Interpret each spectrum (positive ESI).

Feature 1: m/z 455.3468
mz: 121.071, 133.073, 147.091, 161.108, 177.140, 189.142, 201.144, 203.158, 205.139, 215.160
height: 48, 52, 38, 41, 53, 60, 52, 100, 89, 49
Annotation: Not annotated. It comes off at 314 s.

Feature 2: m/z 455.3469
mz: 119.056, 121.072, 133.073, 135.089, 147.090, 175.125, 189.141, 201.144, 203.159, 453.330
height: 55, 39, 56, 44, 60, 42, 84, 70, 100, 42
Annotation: No confident match or formula. It comes off at 306 s.

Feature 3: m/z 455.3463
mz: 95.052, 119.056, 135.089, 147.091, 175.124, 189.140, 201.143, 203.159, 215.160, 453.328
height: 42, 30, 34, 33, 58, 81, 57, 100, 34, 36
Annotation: No annotation. It comes off at 299 s.

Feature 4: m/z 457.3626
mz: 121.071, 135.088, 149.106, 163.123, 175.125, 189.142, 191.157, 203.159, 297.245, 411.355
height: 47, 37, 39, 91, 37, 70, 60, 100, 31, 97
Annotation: Precursor loses CH2O2 to 411.355. Small ions: 163.123 C10H15N2+. It comes off at 295 s.

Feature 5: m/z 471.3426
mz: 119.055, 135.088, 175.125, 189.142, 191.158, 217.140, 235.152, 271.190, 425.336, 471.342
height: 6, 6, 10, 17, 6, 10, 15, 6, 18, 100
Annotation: Precursor loses CH2O2 to 425.336. It comes off at 307 s.

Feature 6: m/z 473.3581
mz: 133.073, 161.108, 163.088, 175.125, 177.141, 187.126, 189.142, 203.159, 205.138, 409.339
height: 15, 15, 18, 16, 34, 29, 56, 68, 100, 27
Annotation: Unassigned. It comes off at 312 s.

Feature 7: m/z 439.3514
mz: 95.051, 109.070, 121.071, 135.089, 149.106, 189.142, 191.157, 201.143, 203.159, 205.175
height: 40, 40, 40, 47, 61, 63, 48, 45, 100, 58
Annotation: No confident match or formula. It comes off at 288 s.

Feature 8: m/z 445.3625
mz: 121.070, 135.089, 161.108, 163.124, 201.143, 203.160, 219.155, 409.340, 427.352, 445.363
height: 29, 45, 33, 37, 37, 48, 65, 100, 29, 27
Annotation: Precursor loses 2 H2O to 409.340. It comes off at 333 s.

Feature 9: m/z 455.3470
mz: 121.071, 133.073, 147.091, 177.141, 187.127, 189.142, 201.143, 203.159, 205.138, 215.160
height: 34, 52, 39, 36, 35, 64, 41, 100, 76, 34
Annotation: Unknown. It comes off at 311 s.

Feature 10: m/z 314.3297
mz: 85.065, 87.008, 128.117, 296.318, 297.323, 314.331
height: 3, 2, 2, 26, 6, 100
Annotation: Precursor loses H2O to 296.318. Small ions: 85.065 C5H9O+. It comes off at 351 s.

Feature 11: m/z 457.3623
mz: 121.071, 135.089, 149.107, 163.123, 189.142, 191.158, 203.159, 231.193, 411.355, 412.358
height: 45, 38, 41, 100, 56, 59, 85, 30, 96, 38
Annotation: Precursor loses CH2O2 to 411.355. Small ions: 163.123 C10H15N2+. It comes off at 293 s.

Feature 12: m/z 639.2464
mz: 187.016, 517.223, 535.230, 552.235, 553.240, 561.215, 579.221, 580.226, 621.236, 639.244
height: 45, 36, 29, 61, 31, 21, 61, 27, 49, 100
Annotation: Ion C35H35N4O8+, likely [M+H]+ of C35H34N4O8; structure open. It comes off at 336 s.

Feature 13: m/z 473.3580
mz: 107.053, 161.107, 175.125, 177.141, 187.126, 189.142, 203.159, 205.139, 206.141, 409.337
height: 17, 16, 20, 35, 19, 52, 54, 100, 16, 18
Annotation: Small ions: 161.107 C10H13N2+. It comes off at 314 s.

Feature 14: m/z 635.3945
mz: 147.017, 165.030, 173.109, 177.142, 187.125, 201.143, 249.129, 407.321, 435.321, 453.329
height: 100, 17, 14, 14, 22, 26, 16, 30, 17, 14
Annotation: No annotation. It comes off at 302 s.

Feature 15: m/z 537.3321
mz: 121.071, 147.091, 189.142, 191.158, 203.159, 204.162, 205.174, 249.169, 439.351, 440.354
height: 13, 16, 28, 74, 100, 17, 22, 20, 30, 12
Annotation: Unassigned. It comes off at 285 s.

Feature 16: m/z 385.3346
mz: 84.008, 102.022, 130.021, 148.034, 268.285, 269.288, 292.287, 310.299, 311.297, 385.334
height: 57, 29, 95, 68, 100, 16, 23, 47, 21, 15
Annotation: Small ions: 84.008 C3H2NO2+. It comes off at 329 s.

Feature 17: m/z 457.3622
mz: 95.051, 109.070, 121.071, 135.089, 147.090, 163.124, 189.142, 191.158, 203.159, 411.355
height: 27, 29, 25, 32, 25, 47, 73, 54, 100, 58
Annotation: Precursor loses CH2O2 to 411.355. It comes off at 291 s.

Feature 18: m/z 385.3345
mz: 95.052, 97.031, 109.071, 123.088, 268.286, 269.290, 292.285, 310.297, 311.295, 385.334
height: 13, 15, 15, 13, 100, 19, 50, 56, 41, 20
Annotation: Unknown. It comes off at 330 s.

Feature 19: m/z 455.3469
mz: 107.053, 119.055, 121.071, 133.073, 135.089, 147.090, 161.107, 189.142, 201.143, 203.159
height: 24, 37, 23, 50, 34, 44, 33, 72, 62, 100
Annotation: Small ions: 161.107 C10H13N2+. It comes off at 345 s.

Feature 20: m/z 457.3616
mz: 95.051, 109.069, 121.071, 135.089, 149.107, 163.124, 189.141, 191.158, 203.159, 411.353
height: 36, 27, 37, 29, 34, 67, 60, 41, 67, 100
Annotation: Not annotated. It comes off at 352 s.

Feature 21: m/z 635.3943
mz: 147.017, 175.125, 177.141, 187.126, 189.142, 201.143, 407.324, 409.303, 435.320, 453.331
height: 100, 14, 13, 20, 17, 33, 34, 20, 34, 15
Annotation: No confident match or formula. It comes off at 309 s.

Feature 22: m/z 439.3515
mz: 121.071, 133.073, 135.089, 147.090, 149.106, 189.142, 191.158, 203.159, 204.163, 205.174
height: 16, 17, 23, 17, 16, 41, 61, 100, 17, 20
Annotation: Not annotated. It comes off at 353 s.

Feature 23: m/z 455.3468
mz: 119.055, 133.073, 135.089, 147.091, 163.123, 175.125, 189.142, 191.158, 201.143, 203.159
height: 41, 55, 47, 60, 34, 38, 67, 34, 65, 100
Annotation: Small ions: 163.123 C10H15N2+. It comes off at 308 s.

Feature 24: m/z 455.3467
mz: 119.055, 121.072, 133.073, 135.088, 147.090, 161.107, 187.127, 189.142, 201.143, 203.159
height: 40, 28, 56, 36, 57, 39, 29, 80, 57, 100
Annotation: Small ions: 161.107 C10H13N2+. It comes off at 347 s.

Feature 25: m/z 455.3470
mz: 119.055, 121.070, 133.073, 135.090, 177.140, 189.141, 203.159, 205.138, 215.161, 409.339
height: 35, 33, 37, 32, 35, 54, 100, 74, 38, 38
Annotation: Not annotated. It comes off at 312 s.

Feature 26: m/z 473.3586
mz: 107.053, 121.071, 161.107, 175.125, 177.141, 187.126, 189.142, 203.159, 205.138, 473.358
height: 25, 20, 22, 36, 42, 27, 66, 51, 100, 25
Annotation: Small ions: 161.107 C10H13N2+. It comes off at 316 s.

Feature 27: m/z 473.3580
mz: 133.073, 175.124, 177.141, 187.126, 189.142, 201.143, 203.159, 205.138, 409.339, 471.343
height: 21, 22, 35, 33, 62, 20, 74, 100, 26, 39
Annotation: No annotation. It comes off at 311 s.

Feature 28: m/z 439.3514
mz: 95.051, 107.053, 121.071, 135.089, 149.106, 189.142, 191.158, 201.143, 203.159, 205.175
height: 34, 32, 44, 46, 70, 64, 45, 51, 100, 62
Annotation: Not annotated. It comes off at 285 s.

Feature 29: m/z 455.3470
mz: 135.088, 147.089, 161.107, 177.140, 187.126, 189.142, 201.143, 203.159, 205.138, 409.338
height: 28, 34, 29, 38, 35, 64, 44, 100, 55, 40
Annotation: Small ions: 161.107 C10H13N2+. It comes off at 309 s.

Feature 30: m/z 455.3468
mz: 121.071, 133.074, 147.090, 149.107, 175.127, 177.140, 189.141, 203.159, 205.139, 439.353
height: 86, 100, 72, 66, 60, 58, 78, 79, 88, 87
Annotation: Unknown. It comes off at 316 s.

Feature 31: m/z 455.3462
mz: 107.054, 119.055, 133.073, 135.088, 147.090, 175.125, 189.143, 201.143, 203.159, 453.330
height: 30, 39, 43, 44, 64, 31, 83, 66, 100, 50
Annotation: No confident match or formula. It comes off at 305 s.

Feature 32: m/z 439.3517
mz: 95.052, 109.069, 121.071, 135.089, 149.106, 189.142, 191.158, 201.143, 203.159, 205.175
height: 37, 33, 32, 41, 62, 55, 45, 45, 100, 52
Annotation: No confident match or formula. It comes off at 286 s.

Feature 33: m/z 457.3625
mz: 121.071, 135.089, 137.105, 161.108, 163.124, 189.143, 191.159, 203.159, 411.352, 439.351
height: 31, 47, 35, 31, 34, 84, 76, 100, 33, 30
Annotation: Precursor loses H2O to 439.351. It comes off at 290 s.

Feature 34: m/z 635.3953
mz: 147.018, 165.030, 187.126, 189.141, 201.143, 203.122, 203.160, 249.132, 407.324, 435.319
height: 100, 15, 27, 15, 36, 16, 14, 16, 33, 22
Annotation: No annotation. It comes off at 301 s.

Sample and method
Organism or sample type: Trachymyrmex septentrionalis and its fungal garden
Mass spectrometer: impact HD
Latitude and longitude as deposited: 34.92 N, 79.35 W
Extract: dichloromethane:methanol 2:1
Chamber: bottom
Material: fungus garden
Data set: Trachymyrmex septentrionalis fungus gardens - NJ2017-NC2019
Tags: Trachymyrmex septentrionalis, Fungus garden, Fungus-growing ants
